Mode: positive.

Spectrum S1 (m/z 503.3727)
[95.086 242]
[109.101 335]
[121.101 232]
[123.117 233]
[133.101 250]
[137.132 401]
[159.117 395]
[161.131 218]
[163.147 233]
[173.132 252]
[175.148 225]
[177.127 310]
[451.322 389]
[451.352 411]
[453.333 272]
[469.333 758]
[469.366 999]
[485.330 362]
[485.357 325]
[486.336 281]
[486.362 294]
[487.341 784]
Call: Small ions: 95.086 C7H11+. Formula: undetermined. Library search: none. RT 7.4 min.

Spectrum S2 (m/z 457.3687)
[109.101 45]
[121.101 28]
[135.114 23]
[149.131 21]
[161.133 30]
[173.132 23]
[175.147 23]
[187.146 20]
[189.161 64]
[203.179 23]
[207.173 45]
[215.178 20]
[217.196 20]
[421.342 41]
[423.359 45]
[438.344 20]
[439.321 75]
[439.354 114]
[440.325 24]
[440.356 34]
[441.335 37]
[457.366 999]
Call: Composition C30H49O3+; not identified further. A better scan would help confirm this. RT 7.2 min.

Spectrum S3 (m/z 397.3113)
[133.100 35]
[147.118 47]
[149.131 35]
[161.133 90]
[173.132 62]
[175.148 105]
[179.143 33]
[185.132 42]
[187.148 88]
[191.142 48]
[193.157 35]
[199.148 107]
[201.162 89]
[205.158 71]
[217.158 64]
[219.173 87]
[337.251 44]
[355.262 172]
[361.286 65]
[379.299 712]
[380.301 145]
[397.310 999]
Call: Composition C27H41O2+; not identified further. A better scan would help confirm this. RT 7.4 min.
Peak assignments: 179.143 C12H19O+ | 185.132 C14H17+ | 187.148 C14H19+ | 199.148 C15H19+ (loss of C12H22O2) | 217.158 C15H21O+ (loss of C12H20O) | 379.299 C27H39O+ (loss of H2O) | 397.310 C27H41O2+ (precursor)

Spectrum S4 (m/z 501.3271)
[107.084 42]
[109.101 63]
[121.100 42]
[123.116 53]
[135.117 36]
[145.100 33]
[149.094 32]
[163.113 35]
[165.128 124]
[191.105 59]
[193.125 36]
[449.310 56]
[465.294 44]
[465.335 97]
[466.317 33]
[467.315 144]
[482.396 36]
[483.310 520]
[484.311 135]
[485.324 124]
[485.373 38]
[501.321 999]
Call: Small ions: 163.113 C11H15O+. Formula: undetermined. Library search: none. RT 7.6 min.

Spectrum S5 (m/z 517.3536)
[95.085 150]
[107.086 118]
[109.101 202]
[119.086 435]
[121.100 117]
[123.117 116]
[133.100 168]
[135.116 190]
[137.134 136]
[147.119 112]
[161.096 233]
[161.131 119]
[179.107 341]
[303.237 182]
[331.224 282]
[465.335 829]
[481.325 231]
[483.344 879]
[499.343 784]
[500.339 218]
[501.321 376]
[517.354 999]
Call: Ion formula probably C31H49O6+. RT 7.5 min.

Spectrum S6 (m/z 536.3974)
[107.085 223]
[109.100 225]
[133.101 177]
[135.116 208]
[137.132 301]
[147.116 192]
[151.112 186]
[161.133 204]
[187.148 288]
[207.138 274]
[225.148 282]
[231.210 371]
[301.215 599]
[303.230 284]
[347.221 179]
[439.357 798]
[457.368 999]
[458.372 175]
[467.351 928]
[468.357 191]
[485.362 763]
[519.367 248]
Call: Likely formula C31H50O6 ([M+NH4]+, ion C31H54NO6+). RT 7.2 min.

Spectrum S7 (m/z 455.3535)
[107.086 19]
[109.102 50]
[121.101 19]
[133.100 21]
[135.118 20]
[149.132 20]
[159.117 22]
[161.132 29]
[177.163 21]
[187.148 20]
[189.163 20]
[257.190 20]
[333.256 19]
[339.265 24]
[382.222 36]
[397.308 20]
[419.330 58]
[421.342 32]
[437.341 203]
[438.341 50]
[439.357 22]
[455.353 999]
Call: Likely formula C30H46O3 ([M+H]+, ion C30H47O3+). RT 7.5 min.
Peak assignments: 107.086 C8H11+ | 109.102 C8H13+ | 187.148 C14H19+ | 189.163 C14H21+ | 257.190 C18H25O+ (loss of C12H22O2) | 419.330 C30H43O+ (loss of 2 H2O) | 437.341 C30H45O2+ (loss of H2O) | 455.353 C30H47O3+ (precursor)

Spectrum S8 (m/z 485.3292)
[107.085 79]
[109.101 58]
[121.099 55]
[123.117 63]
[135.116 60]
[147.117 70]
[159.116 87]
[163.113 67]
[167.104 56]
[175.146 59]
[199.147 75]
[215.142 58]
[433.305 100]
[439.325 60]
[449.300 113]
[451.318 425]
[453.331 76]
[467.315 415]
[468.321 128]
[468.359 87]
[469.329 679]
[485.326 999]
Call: Ion formula probably C30H45O5+. The call may need more than this one scan. RT 7.1 min.

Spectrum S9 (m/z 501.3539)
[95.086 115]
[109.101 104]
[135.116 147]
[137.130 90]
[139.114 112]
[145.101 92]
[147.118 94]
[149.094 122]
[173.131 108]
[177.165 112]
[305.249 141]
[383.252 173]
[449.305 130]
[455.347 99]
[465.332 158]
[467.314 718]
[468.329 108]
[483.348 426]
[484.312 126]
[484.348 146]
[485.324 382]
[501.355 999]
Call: Precursor loses 2 H2O to 465.332. Small ions: 145.101 C11H13+, 109.101 C8H13+, 95.086 C7H11+. Formula: undetermined. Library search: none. RT 7.2 min.

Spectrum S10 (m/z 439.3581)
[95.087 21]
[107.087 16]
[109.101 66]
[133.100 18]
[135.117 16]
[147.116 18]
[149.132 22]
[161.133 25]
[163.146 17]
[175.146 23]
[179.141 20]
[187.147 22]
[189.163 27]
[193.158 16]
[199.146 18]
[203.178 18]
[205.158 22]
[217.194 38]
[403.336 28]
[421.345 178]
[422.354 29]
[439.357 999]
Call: Composition C30H47O2+; not identified further. A better scan would help confirm this. RT 7.5 min.
Peak assignments: 95.087 C7H11+ | 107.087 C8H11+ | 109.101 C8H13+ | 403.336 C30H43+ (loss of 2 H2O) | 421.345 C30H45O+ (loss of H2O) | 422.354 C30H46O+• | 439.357 C30H47O2+ (precursor)

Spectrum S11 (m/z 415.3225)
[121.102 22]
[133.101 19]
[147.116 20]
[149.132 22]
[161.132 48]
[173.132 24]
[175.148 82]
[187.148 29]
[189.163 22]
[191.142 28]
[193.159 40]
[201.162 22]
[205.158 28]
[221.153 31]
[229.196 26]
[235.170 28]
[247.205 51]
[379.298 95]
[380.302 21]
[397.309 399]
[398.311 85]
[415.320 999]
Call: Likely formula C27H42O3 ([M+H]+, ion C27H43O3+). RT 7.4 min.
Peak assignments: 173.132 C13H17+ | 187.148 C14H19+ | 189.163 C14H21+ | 193.159 C13H21O+ | 229.196 C17H25+ (loss of C10H18O3) | 235.170 C15H23O2+ (loss of C12H20O) | 247.205 C17H27O+ (loss of C10H16O2) | 397.309 C27H41O2+ (loss of H2O) | 415.320 C27H43O3+ (precursor)

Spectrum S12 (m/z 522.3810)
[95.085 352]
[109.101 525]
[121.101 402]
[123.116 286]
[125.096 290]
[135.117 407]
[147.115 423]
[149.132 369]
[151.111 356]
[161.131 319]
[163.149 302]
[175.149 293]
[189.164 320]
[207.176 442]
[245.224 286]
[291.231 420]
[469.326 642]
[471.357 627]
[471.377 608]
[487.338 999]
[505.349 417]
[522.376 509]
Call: Small ions: 109.101 C8H13+. Formula: undetermined. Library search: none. RT 7.5 min.

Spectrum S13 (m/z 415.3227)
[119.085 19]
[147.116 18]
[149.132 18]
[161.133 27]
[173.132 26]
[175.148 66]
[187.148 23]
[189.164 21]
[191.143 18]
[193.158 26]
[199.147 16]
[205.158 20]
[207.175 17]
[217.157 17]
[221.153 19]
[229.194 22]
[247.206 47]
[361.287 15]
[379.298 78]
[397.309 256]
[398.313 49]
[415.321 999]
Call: Likely formula C27H42O3 ([M+H]+, ion C27H43O3+). RT 7.1 min.
Peak assignments: 119.085 C9H11+ | 187.148 C14H19+ | 189.164 C14H21+ | 191.143 C13H19O+ | 207.175 C14H23O+ | 221.153 C14H21O2+ (loss of C13H22O) | 247.206 C17H27O+ (loss of C10H16O2) | 397.309 C27H41O2+ (loss of H2O) | 415.321 C27H43O3+ (precursor)

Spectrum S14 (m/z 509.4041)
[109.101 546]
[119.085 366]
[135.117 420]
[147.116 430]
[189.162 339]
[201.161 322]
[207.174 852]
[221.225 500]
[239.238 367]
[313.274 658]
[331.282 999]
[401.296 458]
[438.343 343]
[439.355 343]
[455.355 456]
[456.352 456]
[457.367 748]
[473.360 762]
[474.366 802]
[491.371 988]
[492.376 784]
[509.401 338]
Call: Precursor loses NH3 to 492.376, H2O + NH3 to 474.366. Small ions: 109.101 C8H13+. Formula: undetermined. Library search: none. RT 7.4 min.

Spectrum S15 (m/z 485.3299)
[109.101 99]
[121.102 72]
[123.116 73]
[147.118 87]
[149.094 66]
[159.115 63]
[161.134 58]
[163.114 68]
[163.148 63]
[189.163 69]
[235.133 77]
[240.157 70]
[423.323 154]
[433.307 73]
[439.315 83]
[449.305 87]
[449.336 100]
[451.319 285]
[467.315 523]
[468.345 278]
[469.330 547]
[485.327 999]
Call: Composition C30H45O5+; not identified further. A better scan would help confirm this. RT 7.4 min.

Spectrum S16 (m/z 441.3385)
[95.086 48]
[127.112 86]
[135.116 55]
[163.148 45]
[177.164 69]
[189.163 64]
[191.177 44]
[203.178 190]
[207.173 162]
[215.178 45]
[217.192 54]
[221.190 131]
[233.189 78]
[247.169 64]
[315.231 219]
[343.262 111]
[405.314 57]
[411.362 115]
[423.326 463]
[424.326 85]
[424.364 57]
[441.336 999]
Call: Composition C29H45O3+; not identified further. A better scan would help confirm this. RT 7.1 min.
Peak assignments: 95.086 C7H11+ | 127.112 C8H15O+ | 177.164 C13H21+ | 221.190 C15H25O+ | 247.169 C16H23O2+ (loss of C13H22O) | 315.231 C21H31O2+ (loss of C8H14O) | 423.326 C29H43O2+ (loss of H2O) | 441.336 C29H45O3+ (precursor)

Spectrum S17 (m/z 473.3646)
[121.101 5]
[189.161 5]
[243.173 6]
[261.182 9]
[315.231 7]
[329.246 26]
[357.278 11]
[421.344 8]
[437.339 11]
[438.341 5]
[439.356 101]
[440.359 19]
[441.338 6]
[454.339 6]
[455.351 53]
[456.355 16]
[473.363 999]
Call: Composition C30H49O4+; not identified further. A better scan would help confirm this. RT 7.2 min.

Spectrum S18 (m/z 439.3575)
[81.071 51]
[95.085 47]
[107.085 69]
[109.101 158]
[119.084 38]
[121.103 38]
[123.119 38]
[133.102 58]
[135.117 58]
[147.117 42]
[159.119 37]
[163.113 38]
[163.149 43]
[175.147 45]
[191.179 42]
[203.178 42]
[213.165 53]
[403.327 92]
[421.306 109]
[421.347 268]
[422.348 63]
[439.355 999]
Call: Precursor loses H2O to 421.347. Small ions: 163.113 C11H15O+, 109.101 C8H13+, 95.085 C7H11+, 81.071 C6H9+. Formula: undetermined. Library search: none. RT 7.3 min.

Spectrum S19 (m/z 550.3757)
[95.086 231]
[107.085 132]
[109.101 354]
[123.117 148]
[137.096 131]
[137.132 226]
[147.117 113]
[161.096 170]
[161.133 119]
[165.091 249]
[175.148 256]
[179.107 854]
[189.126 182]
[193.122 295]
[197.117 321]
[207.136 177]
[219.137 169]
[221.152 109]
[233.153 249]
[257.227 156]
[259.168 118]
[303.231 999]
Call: Ion formula probably C31H52NO7+. RT 7.5 min.
Peak assignments: 95.086 C7H11+ | 107.085 C8H11+ | 109.101 C8H13+ | 137.096 C9H13O+ | 165.091 C10H13O2+ | 179.107 C11H15O2+ | 197.117 C11H17O3+ | 257.227 C19H29+ | 303.231 C20H31O2+

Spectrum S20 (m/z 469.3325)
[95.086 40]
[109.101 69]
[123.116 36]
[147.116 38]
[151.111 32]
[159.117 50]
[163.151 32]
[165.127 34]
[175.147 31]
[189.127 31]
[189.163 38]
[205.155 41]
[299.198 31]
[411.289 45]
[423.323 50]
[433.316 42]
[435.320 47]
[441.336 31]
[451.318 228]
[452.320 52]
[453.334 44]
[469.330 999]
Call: Composition C30H45O4+; not identified further. A better scan would help confirm this. RT 7.1 min.

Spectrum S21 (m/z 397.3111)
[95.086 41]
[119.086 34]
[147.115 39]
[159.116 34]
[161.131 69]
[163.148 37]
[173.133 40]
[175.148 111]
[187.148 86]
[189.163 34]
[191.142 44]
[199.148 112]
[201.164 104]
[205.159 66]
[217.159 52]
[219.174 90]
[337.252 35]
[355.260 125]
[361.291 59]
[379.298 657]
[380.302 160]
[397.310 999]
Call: Composition C27H41O2+; not identified further. RT 7.2 min.

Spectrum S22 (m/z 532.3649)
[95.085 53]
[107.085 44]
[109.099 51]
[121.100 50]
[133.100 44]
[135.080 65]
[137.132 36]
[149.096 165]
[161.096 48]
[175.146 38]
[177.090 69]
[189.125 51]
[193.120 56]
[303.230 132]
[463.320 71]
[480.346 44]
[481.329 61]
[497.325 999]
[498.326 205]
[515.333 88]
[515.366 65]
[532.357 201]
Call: Ion formula probably C31H50NO6+. RT 7.4 min.
Peak assignments: 95.085 C7H11+ | 107.085 C8H11+ | 149.096 C10H13O+ | 161.096 C11H13O+ | 497.325 C31H45O5+ (loss of H2O + NH3)

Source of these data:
Source given for the study: eudicotyledons
Acquired on: Maxis II q-TOF
Preparation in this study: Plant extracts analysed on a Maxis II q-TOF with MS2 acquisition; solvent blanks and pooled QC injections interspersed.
Title: Various plant parts
Repository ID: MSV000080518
